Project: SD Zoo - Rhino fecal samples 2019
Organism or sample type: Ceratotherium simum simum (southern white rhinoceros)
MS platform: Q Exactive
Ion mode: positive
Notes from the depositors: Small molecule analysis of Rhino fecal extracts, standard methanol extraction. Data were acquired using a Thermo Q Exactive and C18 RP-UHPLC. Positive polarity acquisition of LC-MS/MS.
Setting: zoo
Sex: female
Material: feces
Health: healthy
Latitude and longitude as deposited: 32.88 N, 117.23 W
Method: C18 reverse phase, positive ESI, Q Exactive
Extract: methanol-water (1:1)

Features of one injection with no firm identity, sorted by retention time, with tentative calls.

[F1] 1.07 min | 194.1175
strong (>30%): 135.0440 [C8H7O2+ loss of C3H9N] 194.1176 [C11H16NO2+ (precursor)]
medium (5-30%): 58.0657 [C3H8N+] 84.9598 188.9246
weak (<5%): 83.0726 105.0706 107.0494 [C7H7O+ loss of C4H9NO] 136.0480 138.0668 170.9136 190.0304
Result: Tentatively (4-carboxyphenyl)methyl-trimethylazanium, C[N+](C)(C)Cc1ccc(C(=O)O)cc1 (C11H16NO2, [M]+). (p = 0.56).
Ranked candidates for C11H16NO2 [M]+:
  0.56 (4-carboxyphenyl)methyl-trimethylazanium, C[N+](C)(C)Cc1ccc(C(=O)O)cc1
  0.06 (3-carboxyphenyl)methyl-trimethylazanium, C[N+](C)(C)Cc1cccc(C(=O)O)c1
  0.38 none of these

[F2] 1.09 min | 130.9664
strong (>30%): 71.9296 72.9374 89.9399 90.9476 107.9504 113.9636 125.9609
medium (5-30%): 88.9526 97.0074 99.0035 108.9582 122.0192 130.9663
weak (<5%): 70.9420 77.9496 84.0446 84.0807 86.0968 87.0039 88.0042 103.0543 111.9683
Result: Reads as inorganic or metal-containing ion. (p = 0.80)

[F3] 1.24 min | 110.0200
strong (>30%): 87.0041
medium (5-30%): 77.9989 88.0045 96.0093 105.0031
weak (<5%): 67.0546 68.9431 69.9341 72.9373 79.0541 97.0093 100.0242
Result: Probably not a sample metabolite as such: magnesium adduct ion, MgC2H4N3O+. (p = 0.92)

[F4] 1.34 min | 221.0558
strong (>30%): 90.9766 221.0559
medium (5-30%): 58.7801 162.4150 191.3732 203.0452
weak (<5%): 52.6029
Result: Ion formula probably C10H9N2O4+. A better scan would help confirm this.

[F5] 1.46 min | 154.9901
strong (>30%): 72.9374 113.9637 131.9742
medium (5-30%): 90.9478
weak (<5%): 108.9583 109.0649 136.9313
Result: Reads as inorganic or metal-containing ion. (p = 0.80)

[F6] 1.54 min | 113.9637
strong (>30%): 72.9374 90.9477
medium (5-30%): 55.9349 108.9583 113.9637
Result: Reads as inorganic or metal-containing ion. (p = 0.80)

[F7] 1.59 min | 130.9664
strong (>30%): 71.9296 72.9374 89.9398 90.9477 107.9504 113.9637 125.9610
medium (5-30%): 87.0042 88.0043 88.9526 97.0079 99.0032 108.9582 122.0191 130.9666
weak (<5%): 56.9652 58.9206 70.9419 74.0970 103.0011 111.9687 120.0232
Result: Reads as inorganic or metal-containing ion. (p = 0.80)

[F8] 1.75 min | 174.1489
strong (>30%): 146.0600 156.1383 [C9H18NO+ loss of H2O] 174.1491 [C9H20NO2+ (precursor)]
medium (5-30%): 69.0702 [C5H9+] 81.0700 [C6H9+ loss of C3H11NO2] 93.0702 [C7H9+ loss of C2H11NO2] 95.0856 [C7H11+ loss of C2H9NO2] 97.1010 [C7H13+ loss of C2H7NO2] 139.1113 [C9H15O+ loss of H2O + NH3] 148.9777 156.1015 157.1423
weak (<5%): 55.0547 [C4H7+] 82.0475 95.8543 107.9087
Result: Tentatively 9-aminononanoic acid, NCCCCCCCCC(=O)O (C9H19NO2, [M+H]+). (p = 0.65).
Ranked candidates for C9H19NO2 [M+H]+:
  0.65 9-aminononanoic acid, NCCCCCCCCC(=O)O
  0.35 none of these

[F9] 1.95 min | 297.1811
strong (>30%): 297.1814 [C15H25N2O4+ (precursor)]
medium (5-30%): 97.0760 [C5H9N2+] 101.0592 [C5H9O2+] 197.1280 [C10H17N2O2+]
weak (<5%): 103.0300 114.9100
Result: C15H25N2O4+; most likely C15H24N2O4 as [M+H]+. No structure assigned. A better scan would help confirm this. (p = 0.80)

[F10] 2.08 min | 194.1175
strong (>30%): 135.0440 [C8H7O2+ loss of C3H9N] 194.1174 [C11H16NO2+ (precursor)]
medium (5-30%): 58.0656 [C3H8N+] 84.9596
weak (<5%): 95.0492 106.0652 107.0486 [C7H7O+ loss of C4H9NO] 132.9761 136.0473 148.0756 [C9H10NO+ loss of C2H6O]
Result: Tentatively (4-carboxyphenyl)methyl-trimethylazanium, C[N+](C)(C)Cc1ccc(C(=O)O)cc1 (C11H16NO2, [M]+). (p = 0.57).
Ranked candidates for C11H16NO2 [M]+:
  0.57 (4-carboxyphenyl)methyl-trimethylazanium, C[N+](C)(C)Cc1ccc(C(=O)O)cc1
  0.06 (3-carboxyphenyl)methyl-trimethylazanium, C[N+](C)(C)Cc1cccc(C(=O)O)c1
  0.37 none of these

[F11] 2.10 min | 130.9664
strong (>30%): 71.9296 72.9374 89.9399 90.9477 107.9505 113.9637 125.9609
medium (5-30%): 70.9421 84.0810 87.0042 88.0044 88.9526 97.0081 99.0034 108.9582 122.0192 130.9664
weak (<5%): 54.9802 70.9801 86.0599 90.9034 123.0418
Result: Probably not a sample metabolite as such: iron adduct ion, FeC2H5NO2+. (p = 0.97)

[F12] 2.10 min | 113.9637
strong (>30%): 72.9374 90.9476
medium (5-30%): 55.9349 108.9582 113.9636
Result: Reads as inorganic or metal-containing ion. (p = 0.80)

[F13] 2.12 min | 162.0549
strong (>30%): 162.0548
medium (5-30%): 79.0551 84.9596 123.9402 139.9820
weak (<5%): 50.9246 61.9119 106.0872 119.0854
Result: Composition C9H8NO2+; not identified further. A better scan would help confirm this.

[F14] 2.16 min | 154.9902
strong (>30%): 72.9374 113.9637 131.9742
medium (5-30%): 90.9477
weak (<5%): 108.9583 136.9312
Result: Reads as inorganic or metal-containing ion. (p = 0.80)

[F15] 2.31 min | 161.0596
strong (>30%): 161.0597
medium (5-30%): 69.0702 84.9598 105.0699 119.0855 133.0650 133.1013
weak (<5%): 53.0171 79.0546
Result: Composition C10H9O2+; not identified further.

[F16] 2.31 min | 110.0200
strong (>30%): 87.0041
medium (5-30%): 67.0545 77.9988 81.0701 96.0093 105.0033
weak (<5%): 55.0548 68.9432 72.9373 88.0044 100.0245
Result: Probably not a sample metabolite as such: magnesium adduct ion, MgC2H4N3O+. A better scan would help confirm this. (p = 0.90)

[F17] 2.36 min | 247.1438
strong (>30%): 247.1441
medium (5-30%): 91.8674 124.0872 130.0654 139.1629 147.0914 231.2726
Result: Composition C14H19N2O2+; not identified further. A better scan would help confirm this.

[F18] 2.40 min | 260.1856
strong (>30%): 74.0603 [C3H8NO+]
medium (5-30%): 103.0539 [C8H7+] 107.0492 [C7H7O+] 112.0394 [C5H6NO2+] 131.0490 [C9H7O+]
Result: Ion formula probably C13H26NO4+. (p = 0.86)

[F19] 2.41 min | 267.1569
strong (>30%): 267.1561 [C13H24NaO4+ (precursor)]
medium (5-30%): 81.9878 107.0488 [C7H7O+]
Result: Ion formula probably C13H24NaO4+. A better scan would help confirm this. (p = 0.83).
Ranked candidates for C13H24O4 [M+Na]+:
  0.15 Brassylic acid, O=C(O)CCCCCCCCCCCC(=O)O
  0.85 none of these

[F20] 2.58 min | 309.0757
strong (>30%): 263.0705 [C17H11O3+ loss of CH2O2] 281.0810 [C17H13O4+ loss of CO] 291.0656 [C18H11O4+ loss of H2O] 309.0761 [C18H13O5+ (precursor)]
medium (5-30%): 52.0305 89.9647 97.0665 101.0597 102.8785 170.0638 172.1950 190.1225 208.1330 235.0749 [C16H11O2+ loss of C2H2O3] 253.0864 [C16H13O3+ loss of C2O2] 264.0721 279.0655 [C17H11O4+ loss of CH2O] 292.0700
Result: C18H13O5+; most likely C18H12O5 as [M+H]+. No structure assigned. (p = 0.75).
Ranked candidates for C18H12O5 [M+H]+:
  0.06 4,9,11-trihydroxy-2-methyl-11H-benzo[b]fluorene-5,10-dione, Cc1cc(O)c2c(c1)C(O)C1=C2C(=O)c2cccc(O)c2C1=O
  0.05 Lagumycin B, Cc1cc(O)c2c(c1)COC1=C2C(=O)c2cccc(O)c2C1=O
  0.89 none of these

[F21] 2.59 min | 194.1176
strong (>30%): 135.0440 [C8H7O2+ loss of C3H9N] 194.1174 [C11H16NO2+ (precursor)]
medium (5-30%): 58.0656 [C3H8N+] 133.1008 [C10H13+ loss of CH3NO2]
weak (<5%): 55.0550 56.9653 67.0015 84.9597 91.0545 102.9698 107.0489 [C7H7O+ loss of C4H9NO] 134.1038 135.0810 [C9H11O+ loss of C2H5NO] 147.1176 160.1504 176.0715
Result: Tentatively (4-carboxyphenyl)methyl-trimethylazanium, C[N+](C)(C)Cc1ccc(C(=O)O)cc1 (C11H16NO2, [M]+). (p = 0.55).
Ranked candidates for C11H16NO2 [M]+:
  0.55 (4-carboxyphenyl)methyl-trimethylazanium, C[N+](C)(C)Cc1ccc(C(=O)O)cc1
  0.06 (3-carboxyphenyl)methyl-trimethylazanium, C[N+](C)(C)Cc1cccc(C(=O)O)c1
  0.39 none of these

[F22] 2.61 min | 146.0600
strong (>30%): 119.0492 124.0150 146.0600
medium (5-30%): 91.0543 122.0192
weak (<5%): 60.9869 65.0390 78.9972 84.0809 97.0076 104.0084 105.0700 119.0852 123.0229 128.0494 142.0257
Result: Composition C9H8NO+; not identified further.
